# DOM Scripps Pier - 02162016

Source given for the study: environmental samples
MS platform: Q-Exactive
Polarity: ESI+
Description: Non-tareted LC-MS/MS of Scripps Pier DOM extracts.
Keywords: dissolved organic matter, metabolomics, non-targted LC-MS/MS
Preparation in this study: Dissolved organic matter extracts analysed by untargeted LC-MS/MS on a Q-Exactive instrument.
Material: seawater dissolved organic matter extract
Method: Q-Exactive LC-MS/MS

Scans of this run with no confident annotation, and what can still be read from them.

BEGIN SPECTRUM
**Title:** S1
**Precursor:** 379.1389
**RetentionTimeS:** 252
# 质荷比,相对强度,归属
379.139,100.0,C19H23O8+ (precursor)
361.171,10.8,
361.135,31.0,
361.094,10.5,
343.120,14.3,
333.134,21.0,C18H21O6+
315.161,10.1,
315.123,22.9,C18H19O5+
297.113,11.7,C18H17O4+
287.128,10.2,C17H19O4+
269.118,14.5,C17H17O3+
241.122,10.3,C16H17O2+
215.106,10.5,C14H15O2+
173.097,11.7,C12H13O+
END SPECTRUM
Composition C19H23O8+; not identified further.

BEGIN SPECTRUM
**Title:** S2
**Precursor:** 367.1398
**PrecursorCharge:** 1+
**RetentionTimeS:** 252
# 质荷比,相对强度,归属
367.139,100.0,C18H23O8+ (precursor)
349.132,62.1,
331.118,46.5,C18H19O6+
321.135,27.0,
303.123,54.3,C17H19O5+
285.148,22.8,
285.112,36.5,C17H17O4+
275.128,37.4,C16H19O4+
261.111,27.3,
257.116,31.7,
243.102,33.9,C15H15O3+
229.123,26.1,C15H17O2+
215.107,23.4,C14H15O2+
173.097,20.2,C12H13O+
END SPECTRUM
Likely formula C18H22O8 ([M+H]+, ion C18H23O8+).

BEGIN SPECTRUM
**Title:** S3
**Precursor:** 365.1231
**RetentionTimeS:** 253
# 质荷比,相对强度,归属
365.122,100.0,C18H21O8+ (precursor)
347.152,31.6,
347.115,29.5,
347.067,12.3,
329.141,18.8,
319.119,19.1,C17H19O6+
301.138,22.5,
301.108,23.0,C17H17O5+
283.133,21.3,
273.112,18.0,C16H17O4+
255.138,13.4,
255.102,17.6,C16H15O3+
241.123,14.3,C16H17O2+
227.107,14.1,C15H15O2+
END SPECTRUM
Ion formula probably C18H21O8+. A better scan would help confirm this.

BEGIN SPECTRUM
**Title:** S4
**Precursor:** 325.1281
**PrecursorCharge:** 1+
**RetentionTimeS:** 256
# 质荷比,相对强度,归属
325.127,87.0,C16H21O7+ (precursor)
307.119,51.6,C16H19O6+
289.108,23.3,C16H17O5+
279.121,23.7,
261.113,43.3,C15H17O4+
257.186,23.2,
243.101,29.7,C15H15O3+
233.116,19.5,
219.102,20.7,C13H15O3+
215.107,22.0,C14H15O2+
201.091,18.6,C13H13O2+
191.107,17.3,C12H15O2+
131.118,93.8,
114.092,100.0,
END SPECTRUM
Likely formula C16H20O7 ([M+H]+, ion C16H21O7+).

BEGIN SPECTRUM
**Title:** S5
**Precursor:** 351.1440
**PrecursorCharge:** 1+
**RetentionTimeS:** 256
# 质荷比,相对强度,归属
351.145,100.0,C18H23O7+ (precursor)
333.137,52.7,
319.127,15.7,
315.123,28.8,C18H19O5+
305.142,21.3,
287.129,36.2,C17H19O4+
287.092,15.5,C16H15O5+
269.117,18.7,C17H17O3+
259.133,18.8,C16H19O3+
245.118,13.0,C15H17O3+
241.123,15.6,C16H17O2+
227.107,17.5,C15H15O2+
215.107,14.9,C14H15O2+
199.112,16.7,C14H15O+
END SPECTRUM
Likely formula C18H22O7 ([M+H]+, ion C18H23O7+).
Chance of each structure for C18H22O7 [M+H]+: CCc1oc(=O)cc2c1CC1OC(=O)C3(C)C(O)C(O)C(O)C2(C)C13: 0.08 | CC(C)c1oc(=O)cc2c1C(O)C1OC(=O)C3CC(O)C(O)C2(C)C31: 0.04 | none of these: 0.88

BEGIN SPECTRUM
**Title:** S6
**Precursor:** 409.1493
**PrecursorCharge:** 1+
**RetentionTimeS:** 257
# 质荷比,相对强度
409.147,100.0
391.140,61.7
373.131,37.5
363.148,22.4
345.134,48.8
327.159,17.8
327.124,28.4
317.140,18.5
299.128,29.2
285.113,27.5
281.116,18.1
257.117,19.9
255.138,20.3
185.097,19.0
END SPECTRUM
Mass differences fit H2O to 391.140, CH2O2 + H2O to 345.134.

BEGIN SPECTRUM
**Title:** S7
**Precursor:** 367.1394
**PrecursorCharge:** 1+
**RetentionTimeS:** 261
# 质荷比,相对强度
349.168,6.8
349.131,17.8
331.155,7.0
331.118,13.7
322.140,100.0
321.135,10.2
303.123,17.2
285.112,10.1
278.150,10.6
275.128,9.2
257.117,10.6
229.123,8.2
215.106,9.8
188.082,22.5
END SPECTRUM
Composition C18H23O8+; not identified further. A better scan would help confirm this.

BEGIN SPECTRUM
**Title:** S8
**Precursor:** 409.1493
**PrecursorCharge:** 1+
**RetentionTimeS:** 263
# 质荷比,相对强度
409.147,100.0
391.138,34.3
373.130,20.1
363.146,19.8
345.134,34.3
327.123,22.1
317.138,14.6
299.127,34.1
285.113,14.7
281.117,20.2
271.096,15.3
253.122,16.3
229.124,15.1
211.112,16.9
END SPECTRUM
Mass differences fit H2O to 391.138, 2 H2O to 373.130, CH2O2 + H2O to 345.134.

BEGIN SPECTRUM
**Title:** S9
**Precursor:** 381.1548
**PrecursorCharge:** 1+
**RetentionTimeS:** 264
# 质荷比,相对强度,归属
381.155,100.0,C19H25O8+ (precursor)
363.148,51.2,
363.108,23.4,
345.134,48.5,C19H21O6+
335.150,18.0,C18H23O6+
335.112,21.4,C17H19O7+
317.140,36.2,C18H21O5+
317.103,20.5,C17H17O6+
299.127,33.8,C18H19O4+
281.116,19.1,
271.134,21.8,C17H19O3+
243.138,20.3,C16H19O2+
229.123,25.0,C15H17O2+
201.091,20.9,C13H13O2+
END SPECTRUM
Likely formula C19H24O8 ([M+H]+, ion C19H25O8+).

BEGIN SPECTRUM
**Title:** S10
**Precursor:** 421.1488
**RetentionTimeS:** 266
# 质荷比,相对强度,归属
421.149,100.0,C21H25O9+ (precursor)
403.141,35.8,
385.169,6.4,
385.127,11.3,C21H21O7+
375.146,13.2,
357.135,12.0,C20H21O6+
339.160,6.0,
339.123,6.9,C20H19O5+
329.140,14.2,
313.143,5.3,C19H21O4+
311.126,5.5,
189.128,5.2,C13H17O+
173.097,6.9,C12H13O+
93.070,4.7,C7H9+
END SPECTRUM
Likely formula C21H24O9 ([M+H]+, ion C21H25O9+).
Chance of each structure for C21H24O9 [M+H]+: CC1C(=O)OC2CC34C5CC6C(O)(C(C)(C)C)C7C(=O)OC(OC3(C(=O)O5)C21O)C674: 0.15 | CC1=CC(=O)C(O)C2(C)C1CC1OC(=O)C(C)C(CC(=O)C(=O)O)C13COC(=O)C23 (in silico): 0.03 | none of these: 0.82

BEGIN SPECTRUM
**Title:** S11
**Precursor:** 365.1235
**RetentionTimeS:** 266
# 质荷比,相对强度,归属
365.122,100.0,C18H21O8+ (precursor)
347.151,28.5,
347.113,34.0,C18H19O7+
329.140,19.8,
329.103,12.9,C18H17O6+
319.156,18.0,
319.119,24.8,C17H19O6+
301.144,27.7,
301.107,21.5,C17H17O5+
283.133,16.4,
273.148,12.5,
273.114,15.6,C16H17O4+
255.102,13.9,C16H15O3+
227.107,15.6,C15H15O2+
END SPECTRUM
Ion formula probably C18H21O8+.

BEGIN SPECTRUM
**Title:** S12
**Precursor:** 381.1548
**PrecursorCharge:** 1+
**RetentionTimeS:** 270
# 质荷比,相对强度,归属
381.154,100.0,C19H25O8+ (precursor)
363.147,48.0,
363.107,25.7,
345.134,41.1,C19H21O6+
335.151,25.3,C18H23O6+
317.139,39.9,C18H21O5+
299.128,29.7,C18H19O4+
299.091,17.1,C17H15O5+
289.144,20.0,C17H21O4+
285.112,17.1,C17H17O4+
271.133,25.6,C17H19O3+
257.117,19.3,C16H17O3+
229.122,19.9,C15H17O2+
215.107,18.2,C14H15O2+
END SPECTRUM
Likely formula C19H24O8 ([M+H]+, ion C19H25O8+).

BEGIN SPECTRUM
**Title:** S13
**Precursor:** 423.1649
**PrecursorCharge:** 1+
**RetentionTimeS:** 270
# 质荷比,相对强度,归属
423.167,100.0,C21H27O9+ (precursor)
405.160,39.8,
387.147,30.7,
377.161,20.9,C20H25O7+
369.133,19.5,C21H21O6+
359.153,25.5,
359.113,18.9,C19H19O7+
341.139,31.1,C20H21O5+
331.155,19.1,C19H23O5+
331.119,10.7,C18H19O6+
313.106,10.4,
295.134,10.4,C19H19O3+
285.147,10.1,
285.113,16.3,C17H17O4+
END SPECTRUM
Likely formula C21H26O9 ([M+H]+, ion C21H27O9+). Class: Prenol lipids.

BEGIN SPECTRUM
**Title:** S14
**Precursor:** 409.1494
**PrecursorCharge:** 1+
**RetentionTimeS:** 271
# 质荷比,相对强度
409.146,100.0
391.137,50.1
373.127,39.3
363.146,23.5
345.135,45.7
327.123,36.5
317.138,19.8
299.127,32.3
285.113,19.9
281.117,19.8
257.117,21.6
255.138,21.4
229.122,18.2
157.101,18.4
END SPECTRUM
Fragments with one fitting formula: 157.101 C12H13+.

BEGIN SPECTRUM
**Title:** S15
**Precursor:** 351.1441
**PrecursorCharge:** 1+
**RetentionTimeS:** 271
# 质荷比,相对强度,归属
351.144,100.0,C18H23O7+ (precursor)
333.135,43.5,
315.159,13.8,
315.123,23.9,C18H19O5+
305.139,20.6,C17H21O5+
287.128,34.7,C17H19O4+
273.113,14.1,C16H17O4+
269.117,16.6,C17H17O3+
259.133,24.2,C16H19O3+
245.118,15.5,C15H17O3+
241.122,21.6,C16H17O2+
227.107,20.5,C15H15O2+
203.107,14.1,C13H15O2+
171.117,12.7,C13H15+
END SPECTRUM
Likely formula C18H22O7 ([M+H]+, ion C18H23O7+).
